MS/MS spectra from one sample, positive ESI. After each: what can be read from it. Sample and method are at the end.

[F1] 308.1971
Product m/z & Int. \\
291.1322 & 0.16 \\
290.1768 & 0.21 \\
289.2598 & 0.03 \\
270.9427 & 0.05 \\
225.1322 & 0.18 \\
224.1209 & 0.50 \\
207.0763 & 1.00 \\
The ion is C16H26N3O3+. This scan alone may not settle the call. tR 590 s.

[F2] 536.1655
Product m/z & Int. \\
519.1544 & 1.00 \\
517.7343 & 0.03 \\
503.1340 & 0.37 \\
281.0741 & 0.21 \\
Reads as siloxane background ion. This scan alone may not settle the call. (p = 0.93). tR 587 s.

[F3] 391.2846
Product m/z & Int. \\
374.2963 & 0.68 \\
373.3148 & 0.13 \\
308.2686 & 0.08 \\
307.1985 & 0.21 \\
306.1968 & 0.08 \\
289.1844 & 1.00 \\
Tentative composition C24H39O4+. This scan alone may not settle the call. Some main peaks are unassigned, so the spectrum may be mixed. tR 590 s.

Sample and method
Source: Homo sapiens
Instrument: LTQ Orbitrap Velos
Preparation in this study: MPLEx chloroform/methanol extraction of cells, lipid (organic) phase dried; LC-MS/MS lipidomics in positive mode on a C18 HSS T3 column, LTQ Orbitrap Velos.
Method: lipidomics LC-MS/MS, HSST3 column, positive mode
Time: 48 h
Material: primary lung fibroblasts
Treatment: icMERS-CoV infection
Study: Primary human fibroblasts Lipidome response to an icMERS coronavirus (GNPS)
